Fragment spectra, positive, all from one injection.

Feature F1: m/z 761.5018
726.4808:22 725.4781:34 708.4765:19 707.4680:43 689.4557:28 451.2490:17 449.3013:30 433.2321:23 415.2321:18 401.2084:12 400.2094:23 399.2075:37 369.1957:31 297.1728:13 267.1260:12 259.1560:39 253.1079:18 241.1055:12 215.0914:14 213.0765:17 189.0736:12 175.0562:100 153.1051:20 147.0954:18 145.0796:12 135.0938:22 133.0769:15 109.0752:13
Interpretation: Mass differences fit 2 H2O to 725.4781, 3 H2O to 707.4680. No formula scored well. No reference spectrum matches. It comes off at 327 s.

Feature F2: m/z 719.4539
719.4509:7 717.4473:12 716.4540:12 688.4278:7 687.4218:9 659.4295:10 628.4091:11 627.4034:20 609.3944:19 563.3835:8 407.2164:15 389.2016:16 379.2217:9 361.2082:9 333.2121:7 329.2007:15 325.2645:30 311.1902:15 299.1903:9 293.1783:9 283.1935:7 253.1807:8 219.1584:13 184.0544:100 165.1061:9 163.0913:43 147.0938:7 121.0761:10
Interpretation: Small ions: 121.0761 C7H9N2+. No formula scored well. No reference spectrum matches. It comes off at 466 s.

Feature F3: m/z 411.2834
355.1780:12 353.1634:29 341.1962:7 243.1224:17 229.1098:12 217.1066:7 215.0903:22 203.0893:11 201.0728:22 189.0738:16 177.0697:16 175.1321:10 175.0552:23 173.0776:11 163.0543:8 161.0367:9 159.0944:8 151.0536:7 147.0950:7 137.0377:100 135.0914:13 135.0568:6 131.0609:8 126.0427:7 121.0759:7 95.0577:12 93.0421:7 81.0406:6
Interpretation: Small ions: 135.0914 C8H11N2+, 131.0609 C8H7N2+, 121.0759 C7H9N2+. No formula scored well. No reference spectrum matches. It comes off at 217 s.

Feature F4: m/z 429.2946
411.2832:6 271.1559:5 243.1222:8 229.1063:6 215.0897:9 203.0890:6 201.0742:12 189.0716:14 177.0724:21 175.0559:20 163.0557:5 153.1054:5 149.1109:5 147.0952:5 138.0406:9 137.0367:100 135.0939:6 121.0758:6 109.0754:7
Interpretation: Small ions: 121.0758 C7H9N2+, 109.0754 C6H9N2+. No formula scored well. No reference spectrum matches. It comes off at 216 s.

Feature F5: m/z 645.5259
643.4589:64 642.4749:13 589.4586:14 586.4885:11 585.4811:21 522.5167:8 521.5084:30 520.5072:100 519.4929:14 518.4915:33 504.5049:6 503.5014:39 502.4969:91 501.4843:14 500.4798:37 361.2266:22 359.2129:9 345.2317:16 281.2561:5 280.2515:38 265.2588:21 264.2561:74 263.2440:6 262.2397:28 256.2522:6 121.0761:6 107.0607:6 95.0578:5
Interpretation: Small ions: 121.0761 C7H9N2+, 107.0607 C6H7N2+. No formula scored well. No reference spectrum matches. It comes off at 596 s.

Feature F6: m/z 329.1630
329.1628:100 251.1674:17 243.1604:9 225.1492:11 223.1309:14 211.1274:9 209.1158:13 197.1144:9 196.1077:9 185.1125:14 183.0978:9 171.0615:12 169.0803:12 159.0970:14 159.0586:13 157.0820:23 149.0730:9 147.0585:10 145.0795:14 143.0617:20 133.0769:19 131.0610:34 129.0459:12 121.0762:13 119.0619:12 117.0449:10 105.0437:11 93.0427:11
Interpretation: Small ions: 121.0762 C7H9N2+, 117.0449 C7H5N2+. No formula scored well. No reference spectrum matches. It comes off at 218 s.

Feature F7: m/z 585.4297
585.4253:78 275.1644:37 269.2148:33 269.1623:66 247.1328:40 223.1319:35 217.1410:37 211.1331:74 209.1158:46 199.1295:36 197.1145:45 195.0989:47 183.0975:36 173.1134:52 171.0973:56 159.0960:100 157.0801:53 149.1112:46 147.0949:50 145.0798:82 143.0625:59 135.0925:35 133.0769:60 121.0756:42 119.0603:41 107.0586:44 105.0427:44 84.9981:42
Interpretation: Small ions: 121.0756 C7H9N2+, 119.0603 C7H7N2+. No formula scored well. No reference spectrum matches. It comes off at 499 s.

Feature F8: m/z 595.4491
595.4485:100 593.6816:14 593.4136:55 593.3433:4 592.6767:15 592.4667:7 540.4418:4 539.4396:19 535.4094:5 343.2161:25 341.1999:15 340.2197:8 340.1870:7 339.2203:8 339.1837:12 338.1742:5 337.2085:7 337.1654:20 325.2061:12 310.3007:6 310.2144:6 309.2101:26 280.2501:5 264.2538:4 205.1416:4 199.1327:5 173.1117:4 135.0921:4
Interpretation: Small ions: 135.0921 C8H11N2+. No formula scored well. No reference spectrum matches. It comes off at 624 s.

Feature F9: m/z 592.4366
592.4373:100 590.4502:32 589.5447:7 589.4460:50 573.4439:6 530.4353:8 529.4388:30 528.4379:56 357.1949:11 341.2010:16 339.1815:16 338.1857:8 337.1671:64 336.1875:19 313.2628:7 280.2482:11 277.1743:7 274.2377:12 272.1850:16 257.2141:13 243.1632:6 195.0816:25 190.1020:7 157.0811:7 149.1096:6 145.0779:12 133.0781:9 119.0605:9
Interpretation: Small ions: 119.0605 C7H7N2+. No formula scored well. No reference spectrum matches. It comes off at 559 s.

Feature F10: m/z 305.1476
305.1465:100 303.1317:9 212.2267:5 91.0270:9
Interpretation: Ion C14H22N2NaO4+, likely [M+Na]+ of C14H22N2O4; structure open. It comes off at 722 s.

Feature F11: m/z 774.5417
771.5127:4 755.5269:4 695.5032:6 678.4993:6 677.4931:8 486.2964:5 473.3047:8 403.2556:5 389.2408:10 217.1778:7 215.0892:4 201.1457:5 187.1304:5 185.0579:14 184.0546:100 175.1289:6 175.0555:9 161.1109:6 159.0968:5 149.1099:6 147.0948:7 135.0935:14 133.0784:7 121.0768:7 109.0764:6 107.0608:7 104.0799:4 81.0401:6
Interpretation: Ion formula probably C43H78NNaO7P+. Another ion of the same compound would help confirm this. It comes off at 469 s.

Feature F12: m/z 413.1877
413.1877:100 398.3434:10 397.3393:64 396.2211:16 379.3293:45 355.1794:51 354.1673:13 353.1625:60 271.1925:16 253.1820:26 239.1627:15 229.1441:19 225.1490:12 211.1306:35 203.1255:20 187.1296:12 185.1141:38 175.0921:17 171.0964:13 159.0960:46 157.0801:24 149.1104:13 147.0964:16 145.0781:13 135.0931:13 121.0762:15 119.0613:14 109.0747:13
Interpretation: Small ions: 121.0762 C7H9N2+. No formula scored well. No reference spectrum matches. It comes off at 291 s.

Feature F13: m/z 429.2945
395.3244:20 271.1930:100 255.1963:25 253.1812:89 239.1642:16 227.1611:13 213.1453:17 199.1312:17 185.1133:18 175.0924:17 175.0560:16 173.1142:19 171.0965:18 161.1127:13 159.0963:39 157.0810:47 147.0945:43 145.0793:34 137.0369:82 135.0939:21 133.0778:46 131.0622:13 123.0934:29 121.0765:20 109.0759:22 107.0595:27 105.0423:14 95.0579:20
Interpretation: Small ions: 121.0765 C7H9N2+, 109.0759 C6H9N2+. No formula scored well. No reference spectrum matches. It comes off at 259 s.

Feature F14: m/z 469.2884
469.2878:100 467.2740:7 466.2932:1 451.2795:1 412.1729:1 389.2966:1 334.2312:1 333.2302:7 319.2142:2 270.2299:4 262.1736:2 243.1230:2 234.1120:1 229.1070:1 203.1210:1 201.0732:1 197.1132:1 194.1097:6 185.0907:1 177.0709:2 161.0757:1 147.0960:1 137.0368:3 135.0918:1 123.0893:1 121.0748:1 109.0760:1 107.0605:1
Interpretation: Small ions: 135.0918 C8H11N2+, 109.0760 C6H9N2+, 107.0605 C6H7N2+. No formula scored well. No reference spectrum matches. It comes off at 259 s.

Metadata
Organism: Sarcophyton glaucum
Instrument: maXis
Preparation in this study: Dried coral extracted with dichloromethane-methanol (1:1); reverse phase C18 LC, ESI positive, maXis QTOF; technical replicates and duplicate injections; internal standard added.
Strain: S. glaucum clade F
Extract: dichloromethane-methanol (1:1)
Latitude and longitude as deposited: 7.70 N, 134.56 E
Material: soft coral crude extract
Method: C18 reverse phase, ESI positive, maXis
Dataset: Sarcophyton coral samples from Palau
Keywords: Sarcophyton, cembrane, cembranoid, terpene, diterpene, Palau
